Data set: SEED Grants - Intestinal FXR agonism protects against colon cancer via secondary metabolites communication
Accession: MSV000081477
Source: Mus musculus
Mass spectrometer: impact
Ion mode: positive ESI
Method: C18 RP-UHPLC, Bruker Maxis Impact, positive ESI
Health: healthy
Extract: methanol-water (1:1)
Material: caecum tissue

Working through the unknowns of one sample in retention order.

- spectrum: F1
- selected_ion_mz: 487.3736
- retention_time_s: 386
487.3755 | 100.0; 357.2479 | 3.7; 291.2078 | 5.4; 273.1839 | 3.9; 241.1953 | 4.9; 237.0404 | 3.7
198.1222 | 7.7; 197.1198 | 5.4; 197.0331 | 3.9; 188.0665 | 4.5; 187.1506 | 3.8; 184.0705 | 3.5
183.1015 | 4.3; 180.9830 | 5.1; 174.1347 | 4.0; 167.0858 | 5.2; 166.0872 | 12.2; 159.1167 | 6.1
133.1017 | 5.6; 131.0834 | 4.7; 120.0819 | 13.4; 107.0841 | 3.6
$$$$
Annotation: By mass alone: 174.1347 C6H16N5O+, 159.1167 C12H15+, 133.1017 C10H13+. No formula scored well. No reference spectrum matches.

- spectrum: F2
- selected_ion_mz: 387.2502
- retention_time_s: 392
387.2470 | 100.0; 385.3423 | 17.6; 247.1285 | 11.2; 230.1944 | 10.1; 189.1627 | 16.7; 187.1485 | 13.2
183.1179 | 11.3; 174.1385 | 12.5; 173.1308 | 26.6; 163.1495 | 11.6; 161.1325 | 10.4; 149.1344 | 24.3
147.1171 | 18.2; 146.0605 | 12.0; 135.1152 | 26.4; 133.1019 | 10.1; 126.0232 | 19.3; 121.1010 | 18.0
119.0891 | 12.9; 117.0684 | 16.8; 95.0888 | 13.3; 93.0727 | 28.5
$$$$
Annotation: By mass alone: 161.1325 C12H17+, 147.1171 C11H15+, 133.1019 C10H13+, 121.1010 C9H13+. No formula scored well. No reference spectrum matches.

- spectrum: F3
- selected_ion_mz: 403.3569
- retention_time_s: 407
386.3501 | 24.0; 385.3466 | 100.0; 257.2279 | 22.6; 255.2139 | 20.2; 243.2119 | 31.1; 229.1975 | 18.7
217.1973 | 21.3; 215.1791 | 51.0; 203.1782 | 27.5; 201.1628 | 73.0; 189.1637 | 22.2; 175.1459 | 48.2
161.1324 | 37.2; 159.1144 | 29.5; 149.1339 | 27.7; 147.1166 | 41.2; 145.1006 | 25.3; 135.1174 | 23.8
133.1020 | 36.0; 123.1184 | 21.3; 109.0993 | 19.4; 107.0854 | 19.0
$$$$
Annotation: The ion is C27H47O2+.

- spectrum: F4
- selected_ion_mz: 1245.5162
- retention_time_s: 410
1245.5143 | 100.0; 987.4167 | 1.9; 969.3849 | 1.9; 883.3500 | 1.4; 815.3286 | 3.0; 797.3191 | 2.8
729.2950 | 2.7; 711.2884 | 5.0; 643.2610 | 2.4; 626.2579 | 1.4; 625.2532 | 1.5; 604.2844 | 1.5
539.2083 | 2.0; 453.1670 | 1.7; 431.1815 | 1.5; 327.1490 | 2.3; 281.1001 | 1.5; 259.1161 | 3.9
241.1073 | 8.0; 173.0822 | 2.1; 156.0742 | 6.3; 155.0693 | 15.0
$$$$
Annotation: Best ion formula, uncertain: C56H86NaO29+. This spectrum alone may not be enough to confirm it.
Annotated peaks: 155.0693: C8H11O3+; 241.1073: C12H17O5+; 259.1161: C10H20NaO6+; 281.1001: C12H18NaO6+; 431.1815: C25H28NaO5+; 453.1670: C27H26NaO5+; 797.3191: C36H54NaO18+; 815.3286: C36H56NaO19+; 883.3500: C31H63O28+; 969.3849: C42H65O25+; 1245.5143: C56H86NaO29+ precursor
Ranked candidates for C56H86O29 [M+Na]+: CC(O)CC(=O)OC(C)CC(=O)OC(C)CC(=O)OC(C)CC(=O)OC(C)CC(=O)OC(C)CC(=O)OC(C)CC(=O)OC(C)CC(=O)OC(C)CC(=O)OC(C)CC(=O)OC(C)CC(=O)OC(C)CC(=O)OC(C)CC(=O)OC(C)CC(=O)O (in silico) 0.11; something else 0.89

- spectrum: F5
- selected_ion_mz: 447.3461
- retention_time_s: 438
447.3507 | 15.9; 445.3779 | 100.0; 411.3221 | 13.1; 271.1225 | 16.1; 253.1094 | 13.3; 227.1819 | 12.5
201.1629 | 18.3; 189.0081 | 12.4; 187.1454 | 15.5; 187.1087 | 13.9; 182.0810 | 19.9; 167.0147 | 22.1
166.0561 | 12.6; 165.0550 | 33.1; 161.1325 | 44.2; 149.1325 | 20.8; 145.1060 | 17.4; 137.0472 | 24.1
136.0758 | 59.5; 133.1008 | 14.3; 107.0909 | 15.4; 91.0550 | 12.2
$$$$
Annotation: Best ion formula, uncertain: C28H47O4+. Much of the strong signal is not assigned to this ion.

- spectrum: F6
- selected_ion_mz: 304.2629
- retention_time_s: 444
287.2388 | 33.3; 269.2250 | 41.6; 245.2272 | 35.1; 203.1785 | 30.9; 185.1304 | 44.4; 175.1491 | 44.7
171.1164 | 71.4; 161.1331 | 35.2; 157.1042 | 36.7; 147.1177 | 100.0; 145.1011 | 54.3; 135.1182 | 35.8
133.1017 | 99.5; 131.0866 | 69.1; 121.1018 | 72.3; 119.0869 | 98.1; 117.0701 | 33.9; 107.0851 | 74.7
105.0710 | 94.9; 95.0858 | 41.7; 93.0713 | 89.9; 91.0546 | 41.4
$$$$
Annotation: The ion is C20H34NO+. A better scan would help confirm this.

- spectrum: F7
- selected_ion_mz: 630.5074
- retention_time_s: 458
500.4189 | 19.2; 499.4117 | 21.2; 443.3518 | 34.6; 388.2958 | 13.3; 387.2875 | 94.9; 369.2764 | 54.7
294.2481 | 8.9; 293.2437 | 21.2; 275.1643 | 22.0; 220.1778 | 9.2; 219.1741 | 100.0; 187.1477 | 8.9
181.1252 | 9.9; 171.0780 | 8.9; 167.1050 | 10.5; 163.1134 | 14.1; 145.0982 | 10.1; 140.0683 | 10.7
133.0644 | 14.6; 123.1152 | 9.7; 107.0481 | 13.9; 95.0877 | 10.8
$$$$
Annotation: Best ion formula, uncertain: C39H68NO5+. A better scan would help confirm this.

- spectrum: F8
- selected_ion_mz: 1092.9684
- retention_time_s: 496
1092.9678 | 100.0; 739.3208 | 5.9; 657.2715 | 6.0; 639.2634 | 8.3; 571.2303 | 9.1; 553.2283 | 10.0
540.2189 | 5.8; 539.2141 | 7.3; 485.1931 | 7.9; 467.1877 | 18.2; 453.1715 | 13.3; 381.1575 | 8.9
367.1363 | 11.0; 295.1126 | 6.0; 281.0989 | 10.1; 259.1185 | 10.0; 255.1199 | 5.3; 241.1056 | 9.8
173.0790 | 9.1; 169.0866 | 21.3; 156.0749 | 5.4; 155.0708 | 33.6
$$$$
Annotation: By mass alone: 169.0866 C9H13O3+, 155.0708 C8H11O3+. No formula scored well. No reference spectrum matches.

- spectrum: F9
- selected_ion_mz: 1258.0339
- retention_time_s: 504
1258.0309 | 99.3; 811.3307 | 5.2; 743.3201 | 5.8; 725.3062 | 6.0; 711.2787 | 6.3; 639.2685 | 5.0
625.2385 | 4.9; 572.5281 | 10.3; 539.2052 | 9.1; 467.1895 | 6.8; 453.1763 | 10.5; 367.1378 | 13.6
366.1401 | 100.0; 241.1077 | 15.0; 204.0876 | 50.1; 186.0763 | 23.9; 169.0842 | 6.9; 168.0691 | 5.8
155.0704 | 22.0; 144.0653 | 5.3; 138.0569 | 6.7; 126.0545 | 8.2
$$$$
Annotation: By mass alone: 155.0704 C8H11O3+, 144.0653 C6H10NO3+. No formula scored well. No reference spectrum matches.

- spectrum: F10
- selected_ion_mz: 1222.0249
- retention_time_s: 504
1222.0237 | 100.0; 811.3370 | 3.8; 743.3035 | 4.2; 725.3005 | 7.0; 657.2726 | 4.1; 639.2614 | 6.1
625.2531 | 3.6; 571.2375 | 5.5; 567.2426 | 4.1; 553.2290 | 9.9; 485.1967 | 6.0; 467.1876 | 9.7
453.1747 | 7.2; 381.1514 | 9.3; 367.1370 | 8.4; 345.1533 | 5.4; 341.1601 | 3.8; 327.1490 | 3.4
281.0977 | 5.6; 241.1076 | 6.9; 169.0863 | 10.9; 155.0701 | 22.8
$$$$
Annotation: By mass alone: 169.0863 C9H13O3+, 155.0701 C8H11O3+. No formula scored well. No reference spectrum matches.

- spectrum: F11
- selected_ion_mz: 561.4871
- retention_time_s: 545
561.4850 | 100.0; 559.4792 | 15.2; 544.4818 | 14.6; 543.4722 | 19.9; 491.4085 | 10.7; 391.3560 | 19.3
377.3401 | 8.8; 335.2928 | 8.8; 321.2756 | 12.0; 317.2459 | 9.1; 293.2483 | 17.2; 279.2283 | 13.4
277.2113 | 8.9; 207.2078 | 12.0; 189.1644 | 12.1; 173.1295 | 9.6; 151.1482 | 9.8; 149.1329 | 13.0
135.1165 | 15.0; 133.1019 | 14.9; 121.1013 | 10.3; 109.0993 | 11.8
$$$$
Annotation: Best ion formula, uncertain: C36H65O4+.

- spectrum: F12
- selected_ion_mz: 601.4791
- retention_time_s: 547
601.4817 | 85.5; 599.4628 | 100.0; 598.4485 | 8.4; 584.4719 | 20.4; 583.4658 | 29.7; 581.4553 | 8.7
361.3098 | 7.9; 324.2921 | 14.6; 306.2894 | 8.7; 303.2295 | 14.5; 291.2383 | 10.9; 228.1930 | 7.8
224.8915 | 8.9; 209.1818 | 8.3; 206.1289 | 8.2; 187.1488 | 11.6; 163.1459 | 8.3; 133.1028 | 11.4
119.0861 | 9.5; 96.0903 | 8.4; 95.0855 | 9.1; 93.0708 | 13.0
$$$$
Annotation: By mass alone: 119.0861 C9H11+, 95.0855 C7H11+. No formula scored well. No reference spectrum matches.

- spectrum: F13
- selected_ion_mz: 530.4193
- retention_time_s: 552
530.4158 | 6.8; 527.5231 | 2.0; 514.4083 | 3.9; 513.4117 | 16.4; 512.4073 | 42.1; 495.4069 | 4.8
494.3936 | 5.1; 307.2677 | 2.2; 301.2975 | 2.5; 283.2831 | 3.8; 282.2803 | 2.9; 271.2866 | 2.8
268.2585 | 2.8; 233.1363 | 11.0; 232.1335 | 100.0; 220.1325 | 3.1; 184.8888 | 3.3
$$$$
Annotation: Best ion formula, uncertain: C33H56NO4+.
Annotated peaks: 232.1335: C14H18NO2+; 530.4158: C33H56NO4+ precursor
